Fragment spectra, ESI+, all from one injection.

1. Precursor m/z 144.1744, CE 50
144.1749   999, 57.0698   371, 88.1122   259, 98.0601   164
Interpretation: C9H22N+; most likely C9H21N as [M+H]+. No structure assigned. Class: Organonitrogen compounds. The spectrum may be mixed. Retention 1.0 min.
Chance of each structure for C9H21N [M+H]+: N,2-dimethyl-N-(2-methylpropyl)propan-1-amine, CC(C)CN(C)CC(C)C (5%); N-butyl-N-methylbutan-1-amine, CCCCN(C)CCCC (5%); other (90%)
Peak assignments: m/z 57.0698 C4H9+ (loss of C5H13N); m/z 88.1122 C5H14N+ (loss of C4H8); m/z 144.1749 C9H22N+ precursor

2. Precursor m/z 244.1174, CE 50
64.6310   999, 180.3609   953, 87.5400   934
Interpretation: Best ion formula, uncertain: C11H18NO5+. A better scan would help confirm this. Much of the strong signal is not assigned to this ion. Retention 1.6 min.

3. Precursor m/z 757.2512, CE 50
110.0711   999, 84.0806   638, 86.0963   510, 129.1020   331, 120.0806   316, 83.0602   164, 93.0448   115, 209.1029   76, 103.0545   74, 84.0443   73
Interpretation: By mass alone: 129.1020 C6H13N2O+, 120.0806 C8H10N+, 110.0711 C5H8N3+, 103.0545 C8H7+, 93.0448 C5H5N2+, 86.0963 C5H12N+, 84.0806 C5H10N+, 84.0443 C4H6NO+, 83.0602 C4H7N2+. Commonly read as 120.0806 (phenylalanine immonium), 110.0711 (histidine immonium), 86.0963 (leucine or isoleucine immonium), though other structures fit. Formula: undetermined. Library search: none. The spectrum may be mixed. Retention 1.0 min.

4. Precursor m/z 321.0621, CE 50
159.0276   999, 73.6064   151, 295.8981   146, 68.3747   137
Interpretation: [M+Na]+ of C11H14N4O4S; best candidate, uncertain: 5'-Methylthioinosine, CSCC1OC(n2cnc3c(=O)[nH]cnc32)C(O)C1O. Another ion of the same compound would help confirm this. Retention 1.7 min.
Peak assignments: m/z 159.0276 C5H4N4NaO+ (loss of C6H10O3S)

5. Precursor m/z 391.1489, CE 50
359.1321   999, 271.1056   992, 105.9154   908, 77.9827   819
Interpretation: Best ion formula, uncertain: C19H23N2O7+. A better scan would help confirm this. Much of the strong signal is not assigned to this ion. Retention 1.5 min.

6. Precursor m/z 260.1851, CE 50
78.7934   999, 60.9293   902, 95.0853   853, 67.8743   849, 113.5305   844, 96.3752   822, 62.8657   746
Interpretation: Ion formula C13H26NO4+; adduct and structure open. A better scan would help confirm this. Much of the strong signal is not assigned to this ion. Retention 1.5 min.

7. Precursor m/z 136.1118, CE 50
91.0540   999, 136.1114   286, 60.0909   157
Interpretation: Ion formula C9H14N+; adduct and structure open. A better scan would help confirm this. Retention 1.6 min.
Peak assignments: m/z 91.0540 C7H7+ (loss of C2H7N); m/z 136.1114 C9H14N+ precursor

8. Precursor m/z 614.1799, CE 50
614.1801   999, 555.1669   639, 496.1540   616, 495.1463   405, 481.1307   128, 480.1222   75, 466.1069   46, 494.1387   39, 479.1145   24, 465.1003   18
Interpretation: [2M+NH4]+ of C11H14N4O4S; best candidate, uncertain: 5'-Methylthioinosine, CSCC1OC(n2cnc3c(=O)[nH]cnc32)C(O)C1O. Another ion of the same compound would help confirm this. Retention 1.5 min.
Peak assignments: m/z 494.1387 C18H24N9O4S2+ (loss of C4H8O4); m/z 555.1669 C20H29N9O6S2+•; m/z 614.1801 C22H32N9O8S2+ precursor

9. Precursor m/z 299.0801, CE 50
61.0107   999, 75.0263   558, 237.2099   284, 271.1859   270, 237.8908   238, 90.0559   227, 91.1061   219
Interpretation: Likely 5'-Methylthioinosine, CSCC1OC(n2cnc3c(=O)[nH]cnc32)C(O)C1O (C11H14N4O4S, [M+H]+). Retention 1.7 min.
Chance of each structure for C11H14N4O4S [M+H]+: 5'-Methylthioinosine, CSCC1OC(n2cnc3c(=O)[nH]cnc32)C(O)C1O (76%); other (24%)
Peak assignments: m/z 61.0107 C2H5S+; m/z 75.0263 C3H7S+

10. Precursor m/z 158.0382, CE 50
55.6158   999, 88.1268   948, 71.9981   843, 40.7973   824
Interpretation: Best ion formula, uncertain: C4H13O2S2+. The selected precursor is its M+1 isotope peak. Retention 1.6 min.

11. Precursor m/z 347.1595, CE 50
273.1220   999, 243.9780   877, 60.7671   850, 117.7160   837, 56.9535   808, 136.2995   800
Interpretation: Ion formula C18H23N2O5+; adduct and structure open. A better scan would help confirm this. Much of the strong signal is not assigned to this ion. Retention 1.0 min.

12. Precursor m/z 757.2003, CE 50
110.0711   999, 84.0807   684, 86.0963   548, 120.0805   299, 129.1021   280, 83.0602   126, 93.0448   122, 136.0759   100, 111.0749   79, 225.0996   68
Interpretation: By mass alone: 136.0759 C8H10NO+, 129.1021 C6H13N2O+, 120.0805 C8H10N+, 110.0711 C5H8N3+, 93.0448 C5H5N2+, 86.0963 C5H12N+, 84.0807 C5H10N+, 83.0602 C4H7N2+. Commonly read as 120.0805 (phenylalanine immonium), 110.0711 (histidine immonium), 86.0963 (leucine or isoleucine immonium), though other structures fit. Formula: undetermined. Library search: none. The spectrum may be mixed. Retention 1.0 min.

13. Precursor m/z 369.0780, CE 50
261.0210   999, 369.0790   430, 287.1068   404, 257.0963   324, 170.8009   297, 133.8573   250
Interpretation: Formula candidates: C20H17O5S+ (score 0.25, explains 68%). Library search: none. Retention 1.6 min.

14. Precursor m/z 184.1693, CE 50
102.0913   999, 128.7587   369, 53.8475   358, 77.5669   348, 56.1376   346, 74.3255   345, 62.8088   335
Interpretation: Ion formula C11H22NO+; adduct and structure open. A better scan would help confirm this. Much of the strong signal is not assigned to this ion. Retention 1.1 min.

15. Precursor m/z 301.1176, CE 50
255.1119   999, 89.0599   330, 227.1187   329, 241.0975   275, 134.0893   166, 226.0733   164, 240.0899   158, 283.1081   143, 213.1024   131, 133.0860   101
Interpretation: C16H17N2O4+; most likely C16H16N2O4 as [M+H]+. No structure assigned. The spectrum may be mixed. Retention 1.0 min.
Chance of each structure for C16H16N2O4 [M+H]+: C=CC1=C(C)C(=CC2=C(C)C(=CCC(=O)O)C(=O)N2)NC1=O (in silico) (5%); C=CC1=C(C)C(=O)NC1=CC1=C(C)C(=CCC(=O)O)C(=O)N1 (in silico) (5%); other (90%)
Peak assignments: m/z 213.1024 C13H13N2O+ (loss of C3H4O3); m/z 226.0733 C13H10N2O2+•; m/z 240.0899 C14H12N2O2+•; m/z 241.0975 C14H13N2O2+ (loss of C2H4O2); m/z 255.1119 C15H15N2O2+ (loss of CH2O2); m/z 283.1081 C16H15N2O3+ (loss of H2O)

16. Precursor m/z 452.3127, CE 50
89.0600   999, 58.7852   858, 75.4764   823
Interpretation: Best ion formula, uncertain: C22H47NO6P+. A better scan would help confirm this. Much of the strong signal is not assigned to this ion. The spectrum may be mixed. Retention 1.0 min.

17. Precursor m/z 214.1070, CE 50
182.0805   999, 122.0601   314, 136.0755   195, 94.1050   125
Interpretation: C10H16NO4+; most likely C10H15NO4 as [M+H]+. No structure assigned. Retention 1.5 min.
Peak assignments: m/z 122.0601 C7H8NO+ (loss of C3H8O3); m/z 136.0755 C8H10NO+ (loss of C2H6O3); m/z 182.0805 C9H12NO3+ (loss of CH4O)

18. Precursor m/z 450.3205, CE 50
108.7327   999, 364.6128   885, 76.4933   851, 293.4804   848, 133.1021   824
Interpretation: Best ion formula, uncertain: C26H44NO5+. A better scan would help confirm this. Much of the strong signal is not assigned to this ion. Retention 1.5 min.

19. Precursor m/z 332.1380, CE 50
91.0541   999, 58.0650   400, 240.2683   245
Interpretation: By mass alone: 91.0541 C7H7+, 58.0650 C3H8N+. Commonly read as 91.0541 (benzyl or tropylium), though other structures fit. Formula: undetermined. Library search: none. The spectrum may be mixed. Retention 1.3 min.

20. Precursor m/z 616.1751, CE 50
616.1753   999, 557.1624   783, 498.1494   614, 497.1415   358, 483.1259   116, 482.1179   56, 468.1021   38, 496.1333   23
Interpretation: Formula candidates: C24H36NNaO14P+ (score 0.19, explains 100%). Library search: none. Retention 1.5 min.

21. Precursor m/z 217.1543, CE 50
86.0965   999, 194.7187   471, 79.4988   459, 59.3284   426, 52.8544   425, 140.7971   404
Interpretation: Ion formula C10H21N2O3+; adduct and structure open. A better scan would help confirm this. Much of the strong signal is not assigned to this ion. Retention 1.7 min.

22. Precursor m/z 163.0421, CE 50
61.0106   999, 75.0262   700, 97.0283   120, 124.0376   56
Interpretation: [M+H]+ of C6H10O3S; best candidate, uncertain: 5-methylsulfanyl-3-oxopentanoic acid, CSCCC(=O)CC(=O)O. Retention 1.7 min.
Chance of each structure for C6H10O3S [M+H]+: 5-methylsulfanyl-3-oxopentanoic acid, CSCCC(=O)CC(=O)O (55%); 1,2-dihydroxy-5-(methylthio)pent-1-en-3-one, CSCCC(=O)C(O)=CO (13%); other (32%)
Peak assignments: m/z 61.0106 C2H5S+ (loss of C4H6O3); m/z 75.0262 C3H7S+ (loss of C3H4O3); m/z 97.0283 C5H5O2+ (loss of CH6OS)

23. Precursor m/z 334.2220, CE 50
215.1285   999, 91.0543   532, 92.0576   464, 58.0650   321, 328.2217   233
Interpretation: Best ion formula, uncertain: C16H32NO6+. Another ion of the same compound would help confirm this. Retention 1.7 min.
Peak assignments: m/z 58.0650 C3H8N+; m/z 91.0543 C7H7+; m/z 215.1285 C11H19O4+ (loss of C5H13NO2)

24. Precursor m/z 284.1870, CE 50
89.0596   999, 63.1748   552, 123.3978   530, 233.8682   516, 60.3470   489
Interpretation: Best ion formula, uncertain: C12H28NO6+. The selected precursor is its M+2 isotope peak. The spectrum may be mixed. Retention 1.1 min.

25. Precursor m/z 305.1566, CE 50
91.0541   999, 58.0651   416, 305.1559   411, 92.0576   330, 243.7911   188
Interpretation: Likely Hexaethylene glycol, OCCOCCOCCOCCOCCOCCO (C12H26O7, [M+Na]+). Another ion of the same compound would help confirm this. Retention 1.0 min.
Peak assignments: m/z 91.0541 C7H7+; m/z 305.1559 C12H26NaO7+ precursor

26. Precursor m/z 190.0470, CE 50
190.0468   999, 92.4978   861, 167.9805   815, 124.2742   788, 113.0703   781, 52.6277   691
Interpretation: Ion formula C8H9NNaO3+; adduct and structure open. Another ion of the same compound would help confirm this. Much of the strong signal is not assigned to this ion. Retention 1.8 min.

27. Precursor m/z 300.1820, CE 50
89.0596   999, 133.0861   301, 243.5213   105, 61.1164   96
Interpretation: C12H28NO7+; most likely C12H24O7 as [M+NH4]+. No structure assigned. The selected precursor is its M+2 isotope peak. The spectrum may be mixed. Retention 1.1 min.

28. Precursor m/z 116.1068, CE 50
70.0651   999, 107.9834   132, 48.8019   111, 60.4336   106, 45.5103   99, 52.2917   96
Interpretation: Ion formula C6H14NO+; adduct and structure open. A better scan would help confirm this. The spectrum may be mixed. Retention 1.2 min.
Peak assignments: m/z 70.0651 C4H8N+ (loss of C2H6O)

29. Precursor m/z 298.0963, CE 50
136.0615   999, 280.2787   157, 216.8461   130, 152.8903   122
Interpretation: Tentatively 5'-methylthioadenosine, CSCC1OC(n2cnc3c(N)ncnc32)C(O)C1O or a related isomer (C11H15N5O3S, [M+H]+). The spectrum may be mixed. Retention 1.1 min.
Chance of each structure for C11H15N5O3S [M+H]+: 5'-methylthioadenosine, CSCC1OC(n2cnc3c(N)ncnc32)C(O)C1O (28%); other (72%)
Peak assignments: m/z 136.0615 C5H6N5+ (loss of C6H10O3S)

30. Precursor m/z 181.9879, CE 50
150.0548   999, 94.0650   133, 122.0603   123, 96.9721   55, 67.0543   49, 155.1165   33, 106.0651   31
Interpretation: Formula: undetermined. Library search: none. The spectrum may be mixed. Retention 1.0 min.

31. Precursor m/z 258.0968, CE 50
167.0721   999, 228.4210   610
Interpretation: Ion formula C11H16NO6+; adduct and structure open. A better scan would help confirm this. Much of the strong signal is not assigned to this ion. Retention 1.4 min.

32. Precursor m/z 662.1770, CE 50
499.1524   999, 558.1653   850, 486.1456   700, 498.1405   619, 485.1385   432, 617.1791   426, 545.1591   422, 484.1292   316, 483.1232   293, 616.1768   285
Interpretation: Precursor loses C6H8O6 to 486.1456. Formula: undetermined. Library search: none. Retention 1.5 min.

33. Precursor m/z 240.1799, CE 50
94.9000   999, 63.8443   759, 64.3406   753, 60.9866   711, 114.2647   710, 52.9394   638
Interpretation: Best ion formula, uncertain: C10H26NO5+. A better scan would help confirm this. Much of the strong signal is not assigned to this ion. Retention 1.6 min.

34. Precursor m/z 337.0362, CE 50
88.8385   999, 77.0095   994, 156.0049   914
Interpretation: Best ion formula, uncertain: C11H14KN4O4S+. Another ion of the same compound would help confirm this. Retention 1.7 min.

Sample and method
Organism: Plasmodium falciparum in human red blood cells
Acquired on: Thermo Orbitrap Exploris 240
Run details: material: red blood cells; dose: 41 µM; strain: PfD7-GFP; health: infected; time: 12 h; chromatography: HILIC; Atlantis Premier BEH Z-HILIC (100 x 2.1mm, 1.7um)
Dataset: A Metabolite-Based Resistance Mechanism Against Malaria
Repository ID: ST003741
